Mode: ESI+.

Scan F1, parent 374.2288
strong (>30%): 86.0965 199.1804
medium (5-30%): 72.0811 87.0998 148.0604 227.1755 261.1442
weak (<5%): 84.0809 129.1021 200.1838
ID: Tentatively Ile-Ile-Glu, CCC(C)C(N)C(=O)NC(C(=O)NC(CCC(=O)O)C(=O)O)C(C)CC or a related isomer (C17H31N3O6, [M+H]+). Confidence 0.51. Observed at 1.5 min.
Fragment ions: 72.0811: C4H10N+ | 84.0809: C5H10N+ | 86.0965: C5H12N+ | 129.1021: C6H13N2O+ | 148.0604: C5H10NO4+ | 199.1804: C11H23N2O+ | 227.1755: C12H23N2O2+ | 261.1442: C11H21N2O5+
Ranked candidates for C17H31N3O6 [M+H]+: 0.16 Ile-Ile-Glu, CCC(C)C(N)C(=O)NC(C(=O)NC(CCC(=O)O)C(=O)O)C(C)CC | 0.10 Leu-Leu-Glu, CC(C)CC(N)C(=O)NC(CC(C)C)C(=O)NC(CCC(=O)O)C(=O)O | 0.07 Ile-Leu-Glu, CCC(C)C(N)C(=O)NC(CC(C)C)C(=O)NC(CCC(=O)O)C(=O)O | 0.05 Leu-Ile-Glu, CCC(C)C(NC(=O)C(N)CC(C)C)C(=O)NC(CCC(=O)O)C(=O)O | 0.62 other

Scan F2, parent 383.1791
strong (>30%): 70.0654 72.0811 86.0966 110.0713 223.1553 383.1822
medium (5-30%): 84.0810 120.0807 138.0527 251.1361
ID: Likely formula C16H28N2O7 ([M+Na]+, ion C16H28N2NaO7+). This ion alone may not settle the call. Confidence 0.77. Observed at 1.4 min.
Fragment ions: 70.0654: C4H8N+ | 72.0811: C4H10N+ | 84.0810: C5H10N+ | 86.0966: C5H12N+ | 138.0527: C5H9NNaO2+ | 223.1553: C10H23O5+ | 251.1361: C11H20N2NaO3+ | 383.1822: C16H28N2NaO7+ (precursor)

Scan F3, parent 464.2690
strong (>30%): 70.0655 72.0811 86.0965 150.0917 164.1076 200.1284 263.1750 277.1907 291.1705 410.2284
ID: Fragments with one fitting formula: 86.0965 C5H12N+, 72.0811 C4H10N+, 70.0655 C4H8N+. Often a marker: 86.0965 (leucine or isoleucine immonium), 70.0655 (proline immonium); isomers are possible. No formula scored well. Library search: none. Observed at 1.2 min.

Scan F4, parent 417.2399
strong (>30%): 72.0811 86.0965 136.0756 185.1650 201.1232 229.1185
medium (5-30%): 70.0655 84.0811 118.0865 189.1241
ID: Fragments with one fitting formula: 118.0865 C5H12NO2+, 86.0965 C5H12N+, 84.0811 C5H10N+, 72.0811 C4H10N+, 70.0655 C4H8N+. Often a marker: 86.0965 (leucine or isoleucine immonium), 84.0811 (lysine or pipecolate immonium), 70.0655 (proline immonium); isomers are possible. Tentative formulas, best first: C23H33N2O5+ 0.12. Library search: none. Observed at 1.1 min.

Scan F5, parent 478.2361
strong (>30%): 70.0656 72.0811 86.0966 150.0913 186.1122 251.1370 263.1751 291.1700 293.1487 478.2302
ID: Fragments with one fitting formula: 86.0966 C5H12N+, 72.0811 C4H10N+, 70.0656 C4H8N+. Often a marker: 86.0966 (leucine or isoleucine immonium), 70.0656 (proline immonium); isomers are possible. No formula scored well. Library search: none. Observed at 0.9 min.

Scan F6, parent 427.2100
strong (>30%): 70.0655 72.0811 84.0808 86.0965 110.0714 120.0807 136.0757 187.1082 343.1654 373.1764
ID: Losses from the precursor: 3 H2O to 373.1764. Fragments with one fitting formula: 86.0965 C5H12N+, 84.0808 C5H10N+, 72.0811 C4H10N+, 70.0655 C4H8N+. Often a marker: 86.0965 (leucine or isoleucine immonium), 84.0808 (lysine or pipecolate immonium), 70.0655 (proline immonium); isomers are possible. Tentative formulas, best first: C20H31N2O8+ 0.14. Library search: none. Observed at 1.5 min.

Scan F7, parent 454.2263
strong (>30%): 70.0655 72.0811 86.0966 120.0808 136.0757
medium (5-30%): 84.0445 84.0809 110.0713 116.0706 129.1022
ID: Fragments with one fitting formula: 116.0706 C5H10NO2+, 86.0966 C5H12N+, 84.0809 C5H10N+, 84.0445 C4H6NO+, 72.0811 C4H10N+, 70.0655 C4H8N+. Often a marker: 86.0966 (leucine or isoleucine immonium), 84.0809 (lysine or pipecolate immonium), 84.0445 (glutamate or glutamine fragment); isomers are possible. No formula scored well. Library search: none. Observed at 1.7 min.

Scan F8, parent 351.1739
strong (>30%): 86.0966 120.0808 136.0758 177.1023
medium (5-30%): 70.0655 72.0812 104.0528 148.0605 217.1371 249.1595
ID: Likely formula C14H26N2O8 ([M+H]+, ion C14H27N2O8+). A better scan would help confirm this. Confidence 0.77. Observed at 0.9 min.
Fragment ions: 70.0655: C4H8N+ | 72.0812: C4H10N+ | 86.0966: C5H12N+ | 136.0758: C8H10NO+ | 148.0605: C5H10NO4+ | 177.1023: C10H13N2O+

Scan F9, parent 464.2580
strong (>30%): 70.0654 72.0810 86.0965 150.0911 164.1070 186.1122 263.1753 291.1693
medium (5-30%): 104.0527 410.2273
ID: Losses from the precursor: 3 H2O to 410.2273. Fragments with one fitting formula: 86.0965 C5H12N+, 72.0810 C4H10N+, 70.0654 C4H8N+. Often a marker: 86.0965 (leucine or isoleucine immonium), 70.0654 (proline immonium); isomers are possible. Tentative formulas, best first: C24H38N3O4S+ 0.12. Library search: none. Observed at 1.0 min.

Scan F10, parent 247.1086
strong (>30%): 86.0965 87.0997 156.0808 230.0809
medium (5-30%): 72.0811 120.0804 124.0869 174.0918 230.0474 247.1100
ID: Likely formula C13H14N2O3 ([M+H]+, ion C13H15N2O3+). Confidence 0.95. Observed at 1.5 min.
Fragment ions: 72.0811: C4H10N+ | 156.0808: C11H10N+ (C2H5NO3 lost) | 174.0918: C11H12NO+ (C2H3NO2 lost) | 230.0809: C13H12NO3+ (NH3 lost) | 247.1100: C13H15N2O3+ (precursor)
Ranked candidates for C13H14N2O3 [M+H]+: 0.21 O=C(O)C1Cc2c([nH]c3ccccc23)C(CO)N1 | 0.79 other

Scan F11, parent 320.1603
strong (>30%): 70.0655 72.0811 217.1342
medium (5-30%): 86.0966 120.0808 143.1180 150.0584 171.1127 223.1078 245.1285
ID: Tentative composition C16H22N3O4+. This ion alone may not settle the call. Confidence 0.52. Observed at 1.1 min.
Fragment ions: 70.0655: C4H8N+ | 72.0811: C4H10N+ | 86.0966: C5H12N+ | 143.1180: C7H15N2O+ | 171.1127: C8H15N2O2+ | 217.1342: C13H17N2O+ | 223.1078: C11H15N2O3+ (C5H7NO lost) | 245.1285: C14H17N2O2+ (C2H5NO2 lost)

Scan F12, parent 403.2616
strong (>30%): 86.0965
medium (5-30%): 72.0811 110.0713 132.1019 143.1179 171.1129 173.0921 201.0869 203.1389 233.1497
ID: Fragments with one fitting formula: 86.0965 C5H12N+, 72.0811 C4H10N+. Often a marker: 86.0965 (leucine or isoleucine immonium); isomers are possible. Tentative formulas, best first: C20H39N2O4S+ 0.23. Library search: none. Observed at 1.4 min.

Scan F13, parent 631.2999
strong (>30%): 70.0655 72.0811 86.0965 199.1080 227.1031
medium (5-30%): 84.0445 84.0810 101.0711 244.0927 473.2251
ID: Fragments with one fitting formula: 101.0711 C4H9N2O+, 86.0965 C5H12N+, 84.0810 C5H10N+, 84.0445 C4H6NO+, 72.0811 C4H10N+, 70.0655 C4H8N+. Often a marker: 86.0965 (leucine or isoleucine immonium), 70.0655 (proline immonium); isomers are possible. No formula scored well. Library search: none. Observed at 1.5 min.

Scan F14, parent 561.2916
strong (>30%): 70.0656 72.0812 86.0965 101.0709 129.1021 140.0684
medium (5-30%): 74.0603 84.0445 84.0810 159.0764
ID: Fragments with one fitting formula: 101.0709 C4H9N2O+, 86.0965 C5H12N+, 84.0810 C5H10N+, 84.0445 C4H6NO+, 74.0603 C3H8NO+, 72.0812 C4H10N+, 70.0656 C4H8N+. Often a marker: 86.0965 (leucine or isoleucine immonium), 84.0810 (lysine or pipecolate immonium), 70.0656 (proline immonium); isomers are possible. No formula scored well. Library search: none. Observed at 1.4 min.

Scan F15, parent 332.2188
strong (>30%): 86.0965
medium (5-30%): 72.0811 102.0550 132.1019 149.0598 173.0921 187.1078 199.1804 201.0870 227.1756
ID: Tentatively Leu-Ile-Ser, CCC(C)C(NC(=O)C(N)CC(C)C)C(=O)NC(CO)C(=O)O or a related isomer (C15H29N3O5, [M+H]+). Confidence 0.50. Observed at 1.1 min.
Fragment ions: 72.0811: C4H10N+ | 86.0965: C5H12N+ | 102.0550: C4H8NO2+ | 132.1019: C6H14NO2+ | 149.0598: C9H9O2+ | 173.0921: C7H13N2O3+ | 187.1078: C8H15N2O3+ | 199.1804: C11H23N2O+ | 201.0870: C8H13N2O4+ | 227.1756: C12H23N2O2+

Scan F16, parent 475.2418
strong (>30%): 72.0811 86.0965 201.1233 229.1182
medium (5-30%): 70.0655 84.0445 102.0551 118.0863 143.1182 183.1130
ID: Tentative composition C20H35N4O9+. A better scan would help confirm this. Confidence 0.71. Observed at 1.2 min.
Fragment ions: 70.0655: C4H8N+ | 72.0811: C4H10N+ | 84.0445: C4H6NO+ | 86.0965: C5H12N+ | 102.0551: C4H8NO2+ | 118.0863: C5H12NO2+ | 143.1182: C7H15N2O+ | 183.1130: C9H15N2O2+ | 201.1233: C9H17N2O3+ | 229.1182: C10H17N2O4+

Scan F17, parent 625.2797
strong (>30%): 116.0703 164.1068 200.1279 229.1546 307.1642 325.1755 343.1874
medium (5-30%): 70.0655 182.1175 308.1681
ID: Fragments with one fitting formula: 116.0703 C5H10NO2+, 70.0655 C4H8N+. Often a marker: 70.0655 (proline immonium); isomers are possible. Tentative formulas, best first: C26H45N2O15+ 0.12. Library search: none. Observed at 1.4 min.

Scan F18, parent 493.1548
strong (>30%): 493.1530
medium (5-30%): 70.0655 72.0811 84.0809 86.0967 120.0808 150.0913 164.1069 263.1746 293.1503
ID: Fragments with one fitting formula: 86.0967 C5H12N+, 84.0809 C5H10N+, 72.0811 C4H10N+, 70.0655 C4H8N+. Often a marker: 86.0967 (leucine or isoleucine immonium), 84.0809 (lysine or pipecolate immonium), 70.0655 (proline immonium); isomers are possible. No formula scored well. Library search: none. Observed at 0.9 min.

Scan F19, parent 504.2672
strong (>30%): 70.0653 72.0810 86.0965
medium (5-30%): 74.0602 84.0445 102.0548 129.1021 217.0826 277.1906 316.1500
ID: Tentative composition C21H38N5O9+. Confidence 0.69. Observed at 1.3 min.
Fragment ions: 70.0653: C4H8N+ | 72.0810: C4H10N+ | 74.0602: C3H8NO+ | 84.0445: C4H6NO+ | 86.0965: C5H12N+ | 102.0548: C4H8NO2+ | 129.1021: C6H13N2O+ | 217.0826: C8H13N2O5+ | 277.1906: C16H25N2O2+ | 316.1500: C13H22N3O6+

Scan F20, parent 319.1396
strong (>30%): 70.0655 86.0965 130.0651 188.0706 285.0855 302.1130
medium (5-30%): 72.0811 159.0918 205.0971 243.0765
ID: Likely Asn-Trp, NC(=O)CC(N)C(=O)NC(Cc1c[nH]c2ccccc12)C(=O)O or a close isomer (C15H18N4O4, [M+H]+). Confidence 0.73. Observed at 1.5 min.
Fragment ions: 70.0655: C4H8N+ | 72.0811: C4H10N+ | 86.0965: C5H12N+ | 130.0651: C9H8N+ | 159.0918: C10H11N2+ | 188.0706: C11H10NO2+ | 205.0971: C11H13N2O2+ | 243.0765: C13H11N2O3+ (C2H8N2O lost) | 302.1130: C15H16N3O4+ (NH3 lost)
Ranked candidates for C15H18N4O4 [M+H]+: 0.73 Asn-Trp, NC(=O)CC(N)C(=O)NC(Cc1c[nH]c2ccccc12)C(=O)O | 0.27 other

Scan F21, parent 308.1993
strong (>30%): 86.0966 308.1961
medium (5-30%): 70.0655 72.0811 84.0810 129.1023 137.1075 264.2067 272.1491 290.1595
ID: Likely formula C16H25N3O3 ([M+H]+, ion C16H26N3O3+). Confidence 0.75. Observed at 1.0 min.
Fragment ions: 70.0655: C4H8N+ | 72.0811: C4H10N+ | 84.0810: C5H10N+ | 86.0966: C5H12N+ | 129.1023: C6H13N2O+ | 137.1075: C8H13N2+ | 264.2067: C15H26N3O+ (CO2 lost) | 308.1961: C16H26N3O3+ (precursor)

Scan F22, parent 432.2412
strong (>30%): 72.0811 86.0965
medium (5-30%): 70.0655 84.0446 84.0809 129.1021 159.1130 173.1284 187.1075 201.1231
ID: Tentative composition C18H34N5O7+. A better scan would help confirm this. Confidence 0.74. Observed at 1.3 min.
Fragment ions: 70.0655: C4H8N+ | 72.0811: C4H10N+ | 84.0446: C4H6NO+ | 84.0809: C5H10N+ | 86.0965: C5H12N+ | 129.1021: C6H13N2O+ | 159.1130: C7H15N2O2+ | 173.1284: C8H17N2O2+ | 187.1075: C8H15N2O3+ | 201.1231: C9H17N2O3+

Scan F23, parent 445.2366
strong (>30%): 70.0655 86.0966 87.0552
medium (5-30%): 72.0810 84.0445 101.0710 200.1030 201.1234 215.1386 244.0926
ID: Fragments with one fitting formula: 101.0710 C4H9N2O+, 87.0552 C3H7N2O+, 86.0966 C5H12N+, 84.0445 C4H6NO+, 72.0810 C4H10N+, 70.0655 C4H8N+. Often a marker: 86.0966 (leucine or isoleucine immonium), 84.0445 (glutamate or glutamine fragment), 70.0655 (proline immonium); isomers are possible. Tentative formulas, best first: C21H37N2O6S+ 0.11. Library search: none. Observed at 0.9 min.

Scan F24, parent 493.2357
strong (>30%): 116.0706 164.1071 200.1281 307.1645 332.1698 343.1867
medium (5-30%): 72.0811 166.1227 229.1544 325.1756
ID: Fragments with one fitting formula: 116.0706 C5H10NO2+, 72.0811 C4H10N+. Tentative formulas, best first: C25H37N2O6S+ 0.31. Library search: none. Observed at 1.5 min.

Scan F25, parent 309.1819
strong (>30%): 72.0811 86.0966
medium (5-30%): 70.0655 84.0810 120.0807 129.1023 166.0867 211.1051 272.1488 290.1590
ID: Likely formula C16H24N2O4 ([M+H]+, ion C16H25N2O4+). Confidence 0.71. Observed at 1.0 min.
Fragment ions: 70.0655: C4H8N+ | 72.0811: C4H10N+ | 84.0810: C5H10N+ | 86.0966: C5H12N+ | 129.1023: C6H13N2O+ | 166.0867: C9H12NO2+

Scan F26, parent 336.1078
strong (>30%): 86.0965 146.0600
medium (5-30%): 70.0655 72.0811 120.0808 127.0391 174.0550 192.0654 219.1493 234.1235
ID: Tentative composition C16H18NO7+. Confidence 0.74. Observed at 1.7 min.
Fragment ions: 70.0655: C4H8N+ | 72.0811: C4H10N+ | 86.0965: C5H12N+ | 127.0391: C6H7O3+ | 146.0600: C9H8NO+ | 174.0550: C10H8NO2+ | 192.0654: C10H10NO3+

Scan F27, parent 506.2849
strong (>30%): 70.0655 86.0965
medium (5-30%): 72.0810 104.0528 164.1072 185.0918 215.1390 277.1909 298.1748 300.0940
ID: Tentative composition C21H40N5O9+. Confidence 0.65. Observed at 1.5 min.
Fragment ions: 70.0655: C4H8N+ | 72.0810: C4H10N+ | 86.0965: C5H12N+ | 164.1072: C10H14NO+ | 185.0918: C8H13N2O3+ | 215.1390: C10H19N2O3+ | 277.1909: C16H25N2O2+ | 298.1748: C14H24N3O4+
Ranked candidates for C21H39N5O9 [M+H]+: 0.11 CC(C)CC(NC(=O)C(NC(=O)C(N)C(C)O)C(C)O)C(=O)NC(C(=O)NC(C)C(=O)O)C(C)O (in silico) | 0.89 other

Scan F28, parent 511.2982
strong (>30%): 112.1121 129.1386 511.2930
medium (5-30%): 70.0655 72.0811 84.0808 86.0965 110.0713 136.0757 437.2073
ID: Fragments with one fitting formula: 129.1386 C7H17N2+, 112.1121 C7H14N+, 86.0965 C5H12N+, 84.0808 C5H10N+, 72.0811 C4H10N+, 70.0655 C4H8N+. Often a marker: 86.0965 (leucine or isoleucine immonium), 84.0808 (lysine or pipecolate immonium), 70.0655 (proline immonium); isomers are possible. No formula scored well. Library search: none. Observed at 1.5 min.

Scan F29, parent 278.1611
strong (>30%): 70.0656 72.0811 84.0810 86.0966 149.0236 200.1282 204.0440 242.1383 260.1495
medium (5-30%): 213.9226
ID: Likely formula C12H23NO6 ([M+H]+, ion C12H24NO6+). A better scan would help confirm this. Confidence 0.71. Observed at 1.3 min.
Fragment ions: 70.0656: C4H8N+ | 72.0811: C4H10N+ | 84.0810: C5H10N+ | 86.0966: C5H12N+ | 149.0236: C8H5O3+ | 200.1282: C10H18NO3+ (C2H6O3 lost) | 242.1383: C12H20NO4+ (2 H2O lost) | 260.1495: C12H22NO5+ (H2O lost)

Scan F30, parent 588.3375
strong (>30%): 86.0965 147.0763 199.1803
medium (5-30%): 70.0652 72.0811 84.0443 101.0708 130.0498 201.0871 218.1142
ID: Likely formula C25H45N7O9 ([M+H]+, ion C25H46N7O9+). Class: Polypeptides. Confidence 0.89. Observed at 1.5 min.
Fragment ions: 70.0652: C4H8N+ | 72.0811: C4H10N+ | 84.0443: C4H6NO+ | 86.0965: C5H12N+ | 101.0708: C4H9N2O+ | 130.0498: C5H8NO3+ | 147.0763: C5H11N2O3+ | 199.1803: C11H23N2O+

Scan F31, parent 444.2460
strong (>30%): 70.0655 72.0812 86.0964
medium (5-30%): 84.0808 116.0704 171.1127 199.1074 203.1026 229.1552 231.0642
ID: Likely formula C19H33N5O7 ([M+H]+, ion C19H34N5O7+). Confidence 0.89. Observed at 1.2 min.
Fragment ions: 70.0655: C4H8N+ | 72.0812: C4H10N+ | 84.0808: C5H10N+ | 86.0964: C5H12N+ | 116.0704: C5H10NO2+ | 171.1127: C8H15N2O2+ | 199.1074: C9H15N2O3+ | 203.1026: C8H15N2O4+ | 229.1552: C11H21N2O3+ | 231.0642: C13H11O4+

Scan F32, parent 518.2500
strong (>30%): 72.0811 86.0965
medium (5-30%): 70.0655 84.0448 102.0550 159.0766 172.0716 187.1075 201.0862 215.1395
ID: Fragments with one fitting formula: 102.0550 C4H8NO2+, 86.0965 C5H12N+, 84.0448 C4H6NO+, 72.0811 C4H10N+, 70.0655 C4H8N+. Often a marker: 86.0965 (leucine or isoleucine immonium), 70.0655 (proline immonium); isomers are possible. No formula scored well. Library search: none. Observed at 0.9 min.

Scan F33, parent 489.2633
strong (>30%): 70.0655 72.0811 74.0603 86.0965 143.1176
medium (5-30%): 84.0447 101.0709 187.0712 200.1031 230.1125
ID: Likely formula C20H36N6O8 ([M+H]+, ion C20H37N6O8+). Confidence 0.75. Observed at 1.0 min.
Fragment ions: 70.0655: C4H8N+ | 72.0811: C4H10N+ | 74.0603: C3H8NO+ | 84.0447: C4H6NO+ | 86.0965: C5H12N+ | 101.0709: C4H9N2O+ | 143.1176: C7H15N2O+ | 200.1031: C8H14N3O3+ | 230.1125: C9H16N3O4+

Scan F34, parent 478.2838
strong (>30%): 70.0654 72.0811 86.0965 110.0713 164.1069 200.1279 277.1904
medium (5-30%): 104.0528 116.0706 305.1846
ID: Fragments with one fitting formula: 116.0706 C5H10NO2+, 86.0965 C5H12N+, 72.0811 C4H10N+, 70.0654 C4H8N+. Often a marker: 86.0965 (leucine or isoleucine immonium), 70.0654 (proline immonium); isomers are possible. No formula scored well. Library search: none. Observed at 1.7 min.

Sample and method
Organism or sample type: Mus musculus
Instrument: Q Exactive
Method: C18 UHPLC, Q Exactive, positive mode
Strain: C57BL/6N
Material: feces
Project: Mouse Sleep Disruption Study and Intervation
